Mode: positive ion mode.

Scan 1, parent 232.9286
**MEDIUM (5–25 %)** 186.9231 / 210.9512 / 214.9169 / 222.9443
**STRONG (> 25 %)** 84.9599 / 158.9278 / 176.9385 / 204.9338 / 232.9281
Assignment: Likely inorganic or metal-containing ion. Confidence 0.80. Elutes at 149 s.

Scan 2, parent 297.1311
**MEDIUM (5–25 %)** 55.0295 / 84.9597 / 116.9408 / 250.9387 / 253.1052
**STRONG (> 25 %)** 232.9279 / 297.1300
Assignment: Likely inorganic or metal-containing ion. A better scan would help confirm this. Confidence 0.78. Elutes at 150 s.

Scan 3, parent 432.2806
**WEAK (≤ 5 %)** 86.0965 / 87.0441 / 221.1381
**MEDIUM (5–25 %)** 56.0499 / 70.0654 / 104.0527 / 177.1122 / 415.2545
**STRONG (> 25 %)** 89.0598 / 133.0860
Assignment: Likely Nonaethylene glycol, OCCOCCOCCOCCOCCOCCOCCOCCOCCO (C18H38O10, [M+NH4]+). Class: Organooxygen compounds. Confidence 0.86. Elutes at 157 s.
Structure candidates for C18H38O10 [M+NH4]+, most likely first: 0.86 Nonaethylene glycol, OCCOCCOCCOCCOCCOCCOCCOCCOCCO; 0.14 other
Annotated peaks: 89.0598 C4H9O2+ (*CCOCCO); 133.0860 C6H13O3+ (*CCOCCOCCO); 177.1122 C8H17O4+ (*CCOCCOCCOCCO); 415.2545 C18H39O10+ (loss of NH3)

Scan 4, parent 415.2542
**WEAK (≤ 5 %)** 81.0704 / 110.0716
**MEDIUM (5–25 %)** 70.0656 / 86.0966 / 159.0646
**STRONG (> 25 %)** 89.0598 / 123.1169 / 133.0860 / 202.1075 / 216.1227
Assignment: Likely Nonaethylene glycol, OCCOCCOCCOCCOCCOCCOCCOCCOCCO (C18H38O10, [M+H]+). Class: Organooxygen compounds. Confidence 0.84. Elutes at 157 s.
Structure candidates for C18H38O10 [M+H]+, most likely first: 0.84 Nonaethylene glycol, OCCOCCOCCOCCOCCOCCOCCOCCOCCO; 0.16 other
Annotated peaks: 81.0704 C6H9+; 89.0598 C4H9O2+ (*CCOCCO); 123.1169 C9H15+; 133.0860 C6H13O3+ (*CCOCCOCCO); 159.0646 C7H11O4+

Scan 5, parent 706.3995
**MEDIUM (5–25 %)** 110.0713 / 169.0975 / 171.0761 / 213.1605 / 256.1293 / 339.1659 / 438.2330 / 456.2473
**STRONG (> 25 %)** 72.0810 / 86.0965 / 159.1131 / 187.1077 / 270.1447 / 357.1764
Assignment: Tentative composition C30H56N7O12+. A better scan would help confirm this. Confidence 0.72. Elutes at 158 s.
Structure candidates for C30H55N7O12 [M+H]+, most likely first: 0.11 CC(C)CC(NC(=O)C(NC(=O)C(CO)NC(=O)C(NC(=O)C(NC(=O)C(N)CO)C(C)C)C(C)O)C(C)C)C(=O)NC(C(=O)O)C(C)O (in silico); 0.89 other
Annotated peaks: 72.0810 C4H10N+; 86.0965 C5H12N+; 110.0713 C5H8N3+; 159.1131 C7H15N2O2+; 169.0975 C8H13N2O2+; 171.0761 C7H11N2O3+; 187.1077 C8H15N2O3+; 213.1605 C11H21N2O2+; 256.1293 C11H18N3O4+; 270.1447 C12H20N3O4+

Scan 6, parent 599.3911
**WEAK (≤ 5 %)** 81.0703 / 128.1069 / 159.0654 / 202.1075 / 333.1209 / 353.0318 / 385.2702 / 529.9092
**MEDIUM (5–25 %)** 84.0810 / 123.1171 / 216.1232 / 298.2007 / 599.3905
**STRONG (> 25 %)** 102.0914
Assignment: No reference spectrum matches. Tentative formulas, best first: C31H55N2O9+ 0.09. Fragments with one fitting formula: 123.1171 C9H15+, 102.0914 C5H12NO+, 84.0810 C5H10N+. Elutes at 158 s.

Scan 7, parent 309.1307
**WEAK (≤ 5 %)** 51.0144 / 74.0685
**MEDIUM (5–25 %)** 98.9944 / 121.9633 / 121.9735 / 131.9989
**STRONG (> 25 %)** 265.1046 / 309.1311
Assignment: Tentative composition C14H22NaO6+. Confidence 0.76. Elutes at 158 s.
Annotated peaks: 265.1046 C12H18NaO5+ (loss of C2H4O); 309.1311 C14H22NaO6+ precursor

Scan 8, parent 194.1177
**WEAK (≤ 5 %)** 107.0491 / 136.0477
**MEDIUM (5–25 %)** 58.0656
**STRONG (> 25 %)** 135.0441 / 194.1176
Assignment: [M]+ of C11H16NO2; best candidate, uncertain: (4-carboxyphenyl)methyl-trimethylazanium, C[N+](C)(C)Cc1ccc(C(=O)O)cc1. Confidence 0.58. Elutes at 159 s.
Structure candidates for C11H16NO2 [M]+, most likely first: 0.58 (4-carboxyphenyl)methyl-trimethylazanium, C[N+](C)(C)Cc1ccc(C(=O)O)cc1; 0.06 (3-carboxyphenyl)methyl-trimethylazanium, C[N+](C)(C)Cc1cccc(C(=O)O)c1; 0.36 other
Annotated peaks: 58.0656 C3H8N+; 107.0491 C7H7O+ (loss of C4H9NO); 135.0441 C8H7O2+ (loss of C3H9N); 194.1176 C11H16NO2+ precursor

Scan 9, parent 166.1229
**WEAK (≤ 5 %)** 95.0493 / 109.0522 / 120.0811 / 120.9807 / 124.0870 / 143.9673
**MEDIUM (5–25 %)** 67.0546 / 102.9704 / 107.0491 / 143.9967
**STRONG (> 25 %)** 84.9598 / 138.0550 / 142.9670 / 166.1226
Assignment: Tentative composition C10H16NO+. The call may need more than this one scan. Some main peaks are unassigned, so the spectrum may be mixed. Elutes at 160 s.

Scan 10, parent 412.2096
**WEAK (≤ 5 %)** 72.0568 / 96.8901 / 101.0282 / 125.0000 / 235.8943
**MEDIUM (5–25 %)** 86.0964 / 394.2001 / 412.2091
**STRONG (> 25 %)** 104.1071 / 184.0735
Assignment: Tentatively the lipid LPC 9:1;O (C17H34NO8P, [M+H]+). Confidence 0.75. Elutes at 161 s.
Annotated peaks: 86.0964 C5H12N+; 104.1071 C5H14NO+; 125.0000 C2H6O4P+; 184.0735 C5H15NO4P+; 394.2001 C17H33NO7P+ (loss of H2O); 412.2091 C17H35NO8P+ precursor

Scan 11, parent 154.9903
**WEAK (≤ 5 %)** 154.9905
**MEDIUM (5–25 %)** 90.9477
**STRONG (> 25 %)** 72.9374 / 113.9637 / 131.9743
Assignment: Likely inorganic or metal-containing ion. Confidence 0.80. Elutes at 162 s.

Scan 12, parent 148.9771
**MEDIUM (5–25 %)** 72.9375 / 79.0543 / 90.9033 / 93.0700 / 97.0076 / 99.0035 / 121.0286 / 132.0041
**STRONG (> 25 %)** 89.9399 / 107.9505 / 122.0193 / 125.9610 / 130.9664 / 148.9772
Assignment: Likely inorganic or metal-containing ion. Confidence 0.80. Elutes at 163 s.

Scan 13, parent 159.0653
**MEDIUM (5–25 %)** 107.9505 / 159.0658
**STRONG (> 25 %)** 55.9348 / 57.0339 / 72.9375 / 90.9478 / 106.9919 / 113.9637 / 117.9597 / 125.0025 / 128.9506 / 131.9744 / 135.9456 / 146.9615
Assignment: Tentative composition C7H11O4+. A better scan would help confirm this. Some main peaks are unassigned, so the spectrum may be mixed. Elutes at 168 s.

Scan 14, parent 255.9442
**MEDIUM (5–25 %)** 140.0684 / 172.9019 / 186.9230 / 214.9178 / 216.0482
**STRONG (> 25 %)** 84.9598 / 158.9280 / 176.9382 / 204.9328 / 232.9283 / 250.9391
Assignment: Likely inorganic or metal-containing ion. Confidence 0.80. Elutes at 172 s.

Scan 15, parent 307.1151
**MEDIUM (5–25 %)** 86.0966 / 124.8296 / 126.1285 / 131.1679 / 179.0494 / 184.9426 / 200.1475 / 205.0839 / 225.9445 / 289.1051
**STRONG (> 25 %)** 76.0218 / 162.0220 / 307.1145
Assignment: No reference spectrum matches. No formula scored well. Mass differences fit H2O to 289.1051. Fragments with one fitting formula: 86.0966 C5H12N+. Elutes at 173 s.

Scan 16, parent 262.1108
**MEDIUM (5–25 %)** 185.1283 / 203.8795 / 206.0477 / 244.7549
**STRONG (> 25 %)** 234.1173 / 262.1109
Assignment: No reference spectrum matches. No formula scored well. Mass differences fit CO to 234.1173, C4H8 to 206.0477. Elutes at 173 s.

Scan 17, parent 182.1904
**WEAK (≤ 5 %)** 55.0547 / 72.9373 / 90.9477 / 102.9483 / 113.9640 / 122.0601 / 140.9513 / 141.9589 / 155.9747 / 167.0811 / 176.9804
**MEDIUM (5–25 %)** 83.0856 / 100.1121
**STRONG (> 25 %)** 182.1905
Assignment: Ion formula C12H24N+; adduct and structure open. Class: Organonitrogen compounds. A better scan would help confirm this. Confidence 0.97. Elutes at 174 s.
Annotated peaks: 55.0547 C4H7+; 83.0856 C6H11+ (loss of C6H13N); 100.1121 C6H14N+ (loss of C6H10); 182.1905 C12H24N+ precursor

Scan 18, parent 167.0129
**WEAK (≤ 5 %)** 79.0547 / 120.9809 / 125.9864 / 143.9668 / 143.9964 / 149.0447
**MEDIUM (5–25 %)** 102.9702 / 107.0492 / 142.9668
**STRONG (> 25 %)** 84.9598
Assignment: Likely inorganic or metal-containing ion. Confidence 0.80. Elutes at 175 s.

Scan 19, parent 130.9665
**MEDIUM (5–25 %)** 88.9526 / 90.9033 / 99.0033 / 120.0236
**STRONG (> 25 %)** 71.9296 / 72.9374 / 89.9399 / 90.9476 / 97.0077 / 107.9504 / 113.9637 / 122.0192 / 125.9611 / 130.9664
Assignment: Reads as iron adduct ion (FeC2H5NO2+). Confidence 0.97. Elutes at 177 s.

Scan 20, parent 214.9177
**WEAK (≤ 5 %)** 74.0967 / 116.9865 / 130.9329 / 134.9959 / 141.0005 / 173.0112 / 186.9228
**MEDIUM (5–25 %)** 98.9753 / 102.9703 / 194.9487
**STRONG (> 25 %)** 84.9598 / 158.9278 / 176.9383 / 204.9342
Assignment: Likely inorganic or metal-containing ion. Confidence 0.80. Elutes at 178 s.

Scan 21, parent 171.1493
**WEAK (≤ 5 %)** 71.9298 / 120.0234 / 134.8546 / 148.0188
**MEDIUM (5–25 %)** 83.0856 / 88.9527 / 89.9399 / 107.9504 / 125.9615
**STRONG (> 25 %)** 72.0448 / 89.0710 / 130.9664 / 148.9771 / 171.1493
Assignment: Tentative composition C9H19N2O+. Elutes at 178 s.

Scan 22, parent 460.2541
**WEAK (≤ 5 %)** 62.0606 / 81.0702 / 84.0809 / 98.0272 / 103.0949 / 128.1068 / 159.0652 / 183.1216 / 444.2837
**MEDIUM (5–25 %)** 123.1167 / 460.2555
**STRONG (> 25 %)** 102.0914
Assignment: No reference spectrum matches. Tentative formulas, best first: C22H38NO9+ 0.82. Under C22H38NO9+: assigned ions: 123.1167 C9H15+, 81.0702 C6H9+. Elutes at 182 s.

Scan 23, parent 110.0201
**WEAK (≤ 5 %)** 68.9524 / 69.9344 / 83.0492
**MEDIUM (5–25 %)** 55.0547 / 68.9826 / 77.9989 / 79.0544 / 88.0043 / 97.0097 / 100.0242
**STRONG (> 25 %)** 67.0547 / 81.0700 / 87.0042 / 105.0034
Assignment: Reads as magnesium adduct ion (MgC2H4N3O+). A better scan would help confirm this. Confidence 0.89. Elutes at 182 s.

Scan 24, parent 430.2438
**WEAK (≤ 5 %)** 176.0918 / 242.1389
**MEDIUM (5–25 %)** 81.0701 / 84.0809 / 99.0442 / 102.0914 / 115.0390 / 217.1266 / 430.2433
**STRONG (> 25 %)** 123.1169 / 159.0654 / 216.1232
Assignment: Likely COC(=O)CCC(=O)OCCN1C(C)(C)CC(OC(=O)CCC(=O)OC)CC1(C)C (C21H35NO8, [M+H]+). Class: Carboxylic acids and derivatives. Confidence 0.78. Elutes at 186 s.
Structure candidates for C21H35NO8 [M+H]+, most likely first: 0.78 COC(=O)CCC(=O)OCCN1C(C)(C)CC(OC(=O)CCC(=O)OC)CC1(C)C; 0.22 other
Annotated peaks: 81.0701 C6H9+; 84.0809 C5H10N+ tetrahydropyridinium (piperidine type); 99.0442 C5H7O2+; 102.0914 C5H12NO+; 115.0390 C5H7O3+ (*C(=O)CCC(=O)OC); 123.1169 C9H15+; 159.0654 C7H11O4+ (*CCOC(=O)CCC(=O)OC); 176.0918 C7H14NO4+; 216.1232 C10H18NO4+; 242.1389 C12H20NO4+; 430.2433 C21H36NO8+ precursor

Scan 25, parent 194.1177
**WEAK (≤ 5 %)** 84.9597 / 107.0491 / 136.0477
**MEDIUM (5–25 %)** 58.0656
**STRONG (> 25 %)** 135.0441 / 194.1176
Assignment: [M]+ of C11H16NO2; best candidate, uncertain: (4-carboxyphenyl)methyl-trimethylazanium, C[N+](C)(C)Cc1ccc(C(=O)O)cc1. Confidence 0.58. Elutes at 190 s.
Structure candidates for C11H16NO2 [M]+, most likely first: 0.58 (4-carboxyphenyl)methyl-trimethylazanium, C[N+](C)(C)Cc1ccc(C(=O)O)cc1; 0.06 (3-carboxyphenyl)methyl-trimethylazanium, C[N+](C)(C)Cc1cccc(C(=O)O)c1; 0.36 other
Annotated peaks: 58.0656 C3H8N+; 107.0491 C7H7O+ (loss of C4H9NO); 135.0441 C8H7O2+ (loss of C3H9N); 194.1176 C11H16NO2+ precursor

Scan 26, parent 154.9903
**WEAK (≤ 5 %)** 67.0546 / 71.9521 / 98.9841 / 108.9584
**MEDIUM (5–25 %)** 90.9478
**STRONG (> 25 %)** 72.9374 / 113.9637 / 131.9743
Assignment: Likely inorganic or metal-containing ion. Confidence 0.80. Elutes at 193 s.

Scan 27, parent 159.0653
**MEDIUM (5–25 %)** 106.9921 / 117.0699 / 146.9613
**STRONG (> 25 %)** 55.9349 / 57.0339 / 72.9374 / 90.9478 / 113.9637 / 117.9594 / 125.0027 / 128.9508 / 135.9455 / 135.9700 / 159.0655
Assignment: Tentative composition C7H11O4+. A better scan would help confirm this. Some main peaks are unassigned, so the spectrum may be mixed. Elutes at 198 s.

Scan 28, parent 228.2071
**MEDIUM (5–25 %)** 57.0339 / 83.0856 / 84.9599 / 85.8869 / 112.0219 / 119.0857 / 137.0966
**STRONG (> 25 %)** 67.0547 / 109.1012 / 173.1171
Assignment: Tentative composition C12H26N3O+. A better scan would help confirm this. Confidence 0.70. Elutes at 201 s.
Annotated peaks: 57.0339 C3H5O+; 67.0547 C5H7+; 83.0856 C6H11+; 109.1012 C8H13+; 119.0857 C9H11+

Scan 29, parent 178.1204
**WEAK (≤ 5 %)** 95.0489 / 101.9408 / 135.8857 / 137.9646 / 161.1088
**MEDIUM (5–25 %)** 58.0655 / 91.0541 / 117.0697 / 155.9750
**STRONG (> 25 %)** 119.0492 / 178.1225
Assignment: C11H16NO+; most likely C11H15NO as [M+H]+. No structure assigned. Confidence 0.85. Elutes at 202 s.
Annotated peaks: 58.0655 C3H8N+; 91.0541 C7H7+ (loss of C4H9NO); 95.0489 C6H7O+ (loss of C5H9N); 117.0697 C9H9+ (loss of C2H7NO); 119.0492 C8H7O+ (loss of C3H9N); 178.1225 C11H16NO+ precursor

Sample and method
Species: Mus musculus
Instrument: Q Exactive
Preparation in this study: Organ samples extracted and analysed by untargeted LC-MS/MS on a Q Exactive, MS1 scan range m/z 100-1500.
Sex: female
Material: heart
Data set: ABX 3D Mouse Plates 22-28
